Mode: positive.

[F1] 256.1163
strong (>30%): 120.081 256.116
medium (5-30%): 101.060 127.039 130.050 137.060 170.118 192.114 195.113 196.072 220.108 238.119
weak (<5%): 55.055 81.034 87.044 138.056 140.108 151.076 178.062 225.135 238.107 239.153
Best ion formula, uncertain: C10H19NNaO5+. Another ion of the same compound would help confirm this. (p = 0.66). Retention time: 0.7 min.
Peak formulas, by exact mass: 256.116 = C10H19NNaO5+ (precursor) | 170.118 = C9H16NO2+ | 151.076 = C9H11O2+ | 137.060 = C8H9O2+ | 130.050 = C5H8NO3+ | 127.039 = C6H7O3+ | 120.081 = C8H10N+ | 101.060 = C5H9O2+

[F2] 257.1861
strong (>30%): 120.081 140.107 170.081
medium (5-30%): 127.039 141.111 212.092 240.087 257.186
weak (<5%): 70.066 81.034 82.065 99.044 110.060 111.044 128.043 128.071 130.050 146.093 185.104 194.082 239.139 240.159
Best ion formula, uncertain: C13H25N2O3+. (p = 0.84). Retention time: 0.7 min.
Peak formulas, by exact mass: 257.186 = C13H25N2O3+ (precursor) | 170.081 = C8H12NO3+ | 140.107 = C8H14NO+ | 127.039 = C6H7O3+ | 120.081 = C8H10N+

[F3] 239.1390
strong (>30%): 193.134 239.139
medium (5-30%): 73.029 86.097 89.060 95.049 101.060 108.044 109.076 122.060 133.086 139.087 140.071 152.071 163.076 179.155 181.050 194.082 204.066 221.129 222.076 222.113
Best ion formula, uncertain: C12H19N2O3+. (p = 0.84). Retention time: 0.8 min.
Peak formulas, by exact mass: 239.139 = C12H19N2O3+ (precursor) | 222.113 = C12H16NO3+ | 221.129 = C12H17N2O2+ | 194.082 = C10H12NO3+ | 193.134 = C11H17N2O+ | 163.076 = C10H11O2+ | 152.071 = C8H10NO2+ | 140.071 = C7H10NO2+ | 139.087 = C7H11N2O+ | 122.060 = C7H8NO+ | 109.076 = C6H9N2+ | 108.044 = C6H6NO+ | 101.060 = C5H9O2+ | 95.049 = C6H7O+ | 86.097 = C5H12N+ | 73.029 = C3H5O2+

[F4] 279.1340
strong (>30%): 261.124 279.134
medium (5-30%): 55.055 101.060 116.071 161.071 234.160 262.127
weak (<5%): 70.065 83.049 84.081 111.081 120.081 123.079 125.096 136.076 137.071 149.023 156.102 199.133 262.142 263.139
C14H19N2O4+; most likely C14H18N2O4 as [M+H]+. No structure assigned. A better scan would help confirm this. (p = 0.87). Retention time: 0.8 min.
Possible structures for C14H18N2O4 [M+H]+ (probability): tyrosyl-proline, NC(Cc1ccc(O)cc1)C(=O)N1CCCC1C(=O)O: 30% | not listed: 70%
Peak formulas, by exact mass: 279.134 = C14H19N2O4+ (precursor) | 261.124 = C14H17N2O3+ | 161.071 = C9H9N2O+ | 149.023 = C8H5O3+ | 137.071 = C7H9N2O+ | 120.081 = C8H10N+ | 116.071 = C5H10NO2+ | 101.060 = C5H9O2+ | 55.055 = C4H7+

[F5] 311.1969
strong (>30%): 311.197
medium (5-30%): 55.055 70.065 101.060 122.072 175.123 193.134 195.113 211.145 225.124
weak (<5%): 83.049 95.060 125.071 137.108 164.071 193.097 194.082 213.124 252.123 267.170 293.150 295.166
Best ion formula, uncertain: C16H27N2O4+. (p = 0.60). Retention time: 0.8 min.
Peak formulas, by exact mass: 311.197 = C16H27N2O4+ (precursor) | 295.166 = C15H23N2O4+ | 267.170 = C14H23N2O3+ | 252.123 = C13H18NO4+ | 225.124 = C11H17N2O3+ | 213.124 = C10H17N2O3+ | 211.145 = C11H19N2O2+ | 195.113 = C10H15N2O2+ | 194.082 = C10H12NO3+ | 193.134 = C11H17N2O+ | 193.097 = C10H13N2O2+ | 175.123 = C11H15N2+ | 164.071 = C9H10NO2+ | 137.108 = C8H13N2+ | 125.071 = C6H9N2O+ | 101.060 = C5H9O2+ | 95.060 = C5H7N2+ | 83.049 = C5H7O+ | 70.065 = C4H8N+ | 55.055 = C4H7+

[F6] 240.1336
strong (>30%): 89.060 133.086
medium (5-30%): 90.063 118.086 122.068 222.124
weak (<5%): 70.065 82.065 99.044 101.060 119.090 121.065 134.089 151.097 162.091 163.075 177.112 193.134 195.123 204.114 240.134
Ranked ion formulas (unconfirmed): C11H18N3O3+ 0.66. If right, neutral C11H17N3O3, [M+H]+. Under C11H18N3O3+: peaks explained: 222.124 C11H16N3O2+, 121.065 C8H9O+, 118.086 C5H12NO2+, 101.060 C5H9O2+, 82.065 C5H8N+, 70.065 C4H8N+. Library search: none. Retention time: 1.0 min.

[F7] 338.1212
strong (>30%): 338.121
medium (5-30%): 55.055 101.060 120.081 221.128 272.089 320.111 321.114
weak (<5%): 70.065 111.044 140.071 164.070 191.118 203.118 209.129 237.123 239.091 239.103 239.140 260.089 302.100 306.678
Best ion formula, uncertain: C14H21NNaO7+. (p = 0.58). Retention time: 1.0 min.
Peak formulas, by exact mass: 338.121 = C14H21NNaO7+ (precursor) | 320.111 = C14H19NNaO6+ | 260.089 = C12H15NNaO4+ | 239.091 = C12H15O5+ | 164.070 = C9H10NO2+ | 140.071 = C7H10NO2+ | 120.081 = C8H10N+ | 111.044 = C6H7O2+ | 101.060 = C5H9O2+ | 70.065 = C4H8N+ | 55.055 = C4H7+

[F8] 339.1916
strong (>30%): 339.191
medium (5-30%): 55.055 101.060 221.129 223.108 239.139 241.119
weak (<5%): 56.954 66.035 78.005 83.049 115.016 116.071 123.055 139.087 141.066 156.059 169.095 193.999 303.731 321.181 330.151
Best ion formula, uncertain: C17H27N2O5+. (p = 0.55). Retention time: 1.4 min.
Peak formulas, by exact mass: 339.191 = C17H27N2O5+ (precursor) | 321.181 = C17H25N2O4+ | 241.119 = C11H17N2O4+ | 239.139 = C12H19N2O3+ | 223.108 = C11H15N2O3+ | 221.129 = C12H17N2O2+ | 141.066 = C6H9N2O2+ | 139.087 = C7H11N2O+ | 123.055 = C6H7N2O+ | 116.071 = C5H10NO2+ | 101.060 = C5H9O2+ | 83.049 = C5H7O+ | 55.055 = C4H7+

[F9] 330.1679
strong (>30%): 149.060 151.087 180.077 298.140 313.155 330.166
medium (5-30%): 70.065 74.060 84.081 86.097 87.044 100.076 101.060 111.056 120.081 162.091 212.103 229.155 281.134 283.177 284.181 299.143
Low-mass fragments fit 151.087 C8H11N2O+, 120.081 C8H10N+, 111.056 C5H7N2O+, 101.060 C5H9O2+, 100.076 C5H10NO+, 87.044 C4H7O2+, 86.097 C5H12N+, 84.081 C5H10N+, 74.060 C3H8NO+, 70.065 C4H8N+. Commonly read as 120.081 (phenylalanine immonium), 86.097 (leucine or isoleucine immonium), 70.065 (proline immonium), though other structures fit. No formula scored well. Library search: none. Retention time: 1.6 min.

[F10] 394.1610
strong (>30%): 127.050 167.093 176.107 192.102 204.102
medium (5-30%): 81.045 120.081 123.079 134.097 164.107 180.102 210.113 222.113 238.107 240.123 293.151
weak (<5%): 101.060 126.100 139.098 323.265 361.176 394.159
Ranked ion formulas (unconfirmed): C18H24N3O7+ 0.67. If right, neutral C18H23N3O7, [M+H]+. Under C18H24N3O7+: peaks explained: 293.151 C15H21N2O4+, 240.123 C12H18NO4+, 238.107 C12H16NO4+, 222.113 C12H16NO3+, 210.113 C11H16NO3+, 204.102 C12H14NO2+, 192.102 C11H14NO2+, 180.102 C10H14NO2+, 176.107 C11H14NO+, 164.107 C10H14NO+, 134.097 C9H12N+, 127.050 C5H7N2O2+, 120.081 C8H10N+, 101.060 C5H9O2+, 81.045 C4H5N2+. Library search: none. Retention time: 1.6 min.

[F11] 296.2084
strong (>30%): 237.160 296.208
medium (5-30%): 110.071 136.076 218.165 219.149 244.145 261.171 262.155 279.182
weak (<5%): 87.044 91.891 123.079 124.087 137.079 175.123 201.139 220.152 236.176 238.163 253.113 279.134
Neutral losses: NH3 to 279.182, H2O + NH3 to 261.171. Ranked ion formulas (unconfirmed): C14H26N5O2+ 0.84. If right, neutral C14H25N5O2, [M+H]+. Under C14H26N5O2+: main product ions: 279.182 C14H23N4O2+, 261.171 C14H21N4O+, 237.160 C13H21N2O2+, 219.149 C13H19N2O+, 218.165 C13H20N3+, 201.139 C13H17N2+, 136.076 C8H10NO+, 124.087 C6H10N3+, 110.071 C5H8N3+, 87.044 C4H7O2+. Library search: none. Retention time: 1.6 min.

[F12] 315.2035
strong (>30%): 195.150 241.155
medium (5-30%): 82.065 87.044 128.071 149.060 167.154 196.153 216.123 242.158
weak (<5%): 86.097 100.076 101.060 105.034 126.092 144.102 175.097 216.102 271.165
Low-mass fragments fit 167.154 C10H19N2+, 128.071 C6H10NO2+, 87.044 C4H7O2+, 82.065 C5H8N+. No formula scored well. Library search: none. Retention time: 1.7 min.

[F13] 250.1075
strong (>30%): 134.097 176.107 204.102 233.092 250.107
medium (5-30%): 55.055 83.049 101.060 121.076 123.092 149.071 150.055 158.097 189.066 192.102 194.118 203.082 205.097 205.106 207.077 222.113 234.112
The ion is C13H16NO4+. A better scan would help confirm this. (p = 0.98). Retention time: 1.7 min.
Peak formulas, by exact mass: 250.107 = C13H16NO4+ (precursor) | 222.113 = C12H16NO3+ | 204.102 = C12H14NO2+ | 194.118 = C11H16NO2+ | 192.102 = C11H14NO2+ | 176.107 = C11H14NO+ | 158.097 = C11H12N+ | 150.055 = C8H8NO2+ | 134.097 = C9H12N+ | 101.060 = C5H9O2+ | 83.049 = C5H7O+ | 55.055 = C4H7+

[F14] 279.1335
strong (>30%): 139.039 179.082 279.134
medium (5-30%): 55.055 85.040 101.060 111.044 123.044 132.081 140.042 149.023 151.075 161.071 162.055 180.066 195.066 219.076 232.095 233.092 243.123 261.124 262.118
The ion is C14H19N2O4+. A better scan would help confirm this. (p = 0.92). Retention time: 1.9 min.
Peak formulas, by exact mass: 279.134 = C14H19N2O4+ (precursor) | 261.124 = C14H17N2O3+ | 233.092 = C12H13N2O3+ | 219.076 = C11H11N2O3+ | 195.066 = C10H11O4+ | 180.066 = C9H10NO3+ | 179.082 = C9H11N2O2+ | 162.055 = C9H8NO2+ | 161.071 = C9H9N2O+ | 151.075 = C9H11O2+ | 149.023 = C8H5O3+ | 139.039 = C7H7O3+ | 132.081 = C9H10N+ | 123.044 = C7H7O2+ | 111.044 = C6H7O2+ | 101.060 = C5H9O2+ | 85.040 = C3H5N2O+ | 55.055 = C4H7+

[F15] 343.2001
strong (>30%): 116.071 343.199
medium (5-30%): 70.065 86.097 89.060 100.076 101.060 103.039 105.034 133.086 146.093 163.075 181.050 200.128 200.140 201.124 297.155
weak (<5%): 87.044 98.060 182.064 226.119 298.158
Low-mass fragments fit 133.086 C6H13O3+, 116.071 C5H10NO2+, 103.039 C4H7O3+, 101.060 C5H9O2+, 100.076 C5H10NO+, 98.060 C5H8NO+, 89.060 C4H9O2+, 87.044 C4H7O2+, 86.097 C5H12N+, 70.065 C4H8N+. Commonly read as 133.086 (polyethylene glycol unit), 89.060 (polyethylene glycol unit), 86.097 (leucine or isoleucine immonium), though other structures fit. No formula scored well. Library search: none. Retention time: 2.0 min.

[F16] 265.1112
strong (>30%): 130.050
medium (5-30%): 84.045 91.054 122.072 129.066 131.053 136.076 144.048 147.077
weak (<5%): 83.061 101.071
Low-mass fragments fit 136.076 C8H10NO+, 122.072 C6H8N3+, 91.054 C7H7+, 84.045 C4H6NO+. Commonly read as 136.076 (tyrosine immonium), 84.045 (glutamate or glutamine fragment), though other structures fit. No formula scored well. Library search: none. Retention time: 2.0 min.

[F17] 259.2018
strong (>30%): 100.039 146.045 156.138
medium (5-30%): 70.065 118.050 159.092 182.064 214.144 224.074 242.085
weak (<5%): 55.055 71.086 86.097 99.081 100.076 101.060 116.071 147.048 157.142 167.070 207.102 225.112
Neutral losses: C2H7N to 214.144. Low-mass fragments fit 156.138 C9H18NO+, 118.050 C4H8NO3+, 100.039 C4H6NO2+, 70.065 C4H8N+. No formula scored well. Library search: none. Retention time: 2.1 min.

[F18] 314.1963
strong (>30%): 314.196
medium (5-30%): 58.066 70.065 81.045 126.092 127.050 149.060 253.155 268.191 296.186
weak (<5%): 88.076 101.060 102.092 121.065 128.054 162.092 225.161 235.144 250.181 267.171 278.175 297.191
Best ion formula, uncertain: C16H28NO5+. (p = 0.63). Retention time: 2.2 min.
Peak formulas, by exact mass: 314.196 = C16H28NO5+ (precursor) | 296.186 = C16H26NO4+ | 278.175 = C16H24NO3+ | 268.191 = C15H26NO3+ | 250.181 = C15H24NO2+ | 162.092 = C10H12NO+ | 149.060 = C9H9O2+ | 126.092 = C7H12NO+ | 121.065 = C8H9O+ | 102.092 = C5H12NO+ | 101.060 = C5H9O2+ | 88.076 = C4H10NO+ | 70.065 = C4H8N+ | 58.066 = C3H8N+

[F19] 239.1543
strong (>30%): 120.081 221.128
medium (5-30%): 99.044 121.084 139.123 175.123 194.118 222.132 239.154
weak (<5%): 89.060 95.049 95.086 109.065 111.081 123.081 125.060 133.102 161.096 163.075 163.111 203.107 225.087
Best ion formula, uncertain: C16H19N2+. (p = 0.81). Retention time: 2.3 min.
Peak formulas, by exact mass: 239.154 = C16H19N2+ (precursor) | 175.123 = C11H15N2+ | 139.123 = C8H15N2+ | 120.081 = C8H10N+

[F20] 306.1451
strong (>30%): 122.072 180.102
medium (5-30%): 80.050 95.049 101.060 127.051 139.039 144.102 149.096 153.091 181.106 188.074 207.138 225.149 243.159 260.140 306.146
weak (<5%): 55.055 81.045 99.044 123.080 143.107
Neutral losses: CH2O2 to 260.140. Ranked ion formulas (unconfirmed): C15H20N3O4+ 0.89. If right, neutral C15H19N3O4, [M+H]+. Under C15H20N3O4+: fragments: 260.140 C14H18N3O2+, 207.138 C13H19O2+, 180.102 C10H14NO2+, 153.091 C9H13O2+, 149.096 C10H13O+, 144.102 C7H14NO2+, 139.039 C7H7O3+, 127.051 C5H7N2O2+, 123.080 C8H11O+, 122.072 C6H8N3+, 101.060 C5H9O2+, 99.044 C5H7O2+, 95.049 C6H7O+, 80.050 C5H6N+. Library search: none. Retention time: 2.4 min.

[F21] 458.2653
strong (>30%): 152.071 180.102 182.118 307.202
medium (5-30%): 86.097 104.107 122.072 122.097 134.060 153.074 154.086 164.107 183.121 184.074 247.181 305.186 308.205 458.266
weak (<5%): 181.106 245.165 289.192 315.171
Best ion formula, uncertain: C25H36N3O5+. (p = 0.56). Retention time: 2.4 min.
Peak formulas, by exact mass: 458.266 = C25H36N3O5+ (precursor) | 315.171 = C18H23N2O3+ | 307.202 = C17H27N2O3+ | 305.186 = C17H25N2O3+ | 289.192 = C17H25N2O2+ | 247.181 = C15H23N2O+ | 184.074 = C9H12O4+• | 182.118 = C10H16NO2+ | 180.102 = C10H14NO2+ | 164.107 = C10H14NO+ | 154.086 = C8H12NO2+ | 152.071 = C8H10NO2+ | 134.060 = C8H8NO+ | 122.097 = C8H12N+ | 122.072 = C6H8N3+ | 104.107 = C5H14NO+ | 86.097 = C5H12N+

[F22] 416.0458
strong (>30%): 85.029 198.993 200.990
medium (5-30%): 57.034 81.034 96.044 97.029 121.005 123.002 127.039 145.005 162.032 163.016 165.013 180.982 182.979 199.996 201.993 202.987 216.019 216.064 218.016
[M+NH4]+ of C12H19Cl3O8; a weak lead is Sucralose, OCC1OC(OC2(CCl)OC(CCl)C(O)C2O)C(O)C(O)C1Cl or something close to it. The selected precursor is its M+2 isotope peak. (p = 0.52). Retention time: 2.4 min.

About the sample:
Source: Homo sapiens
Instrument: Q Exactive
Study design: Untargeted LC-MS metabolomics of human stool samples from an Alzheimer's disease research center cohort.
Sample: material: stool
Study: U19 Stanford ADRC Samples
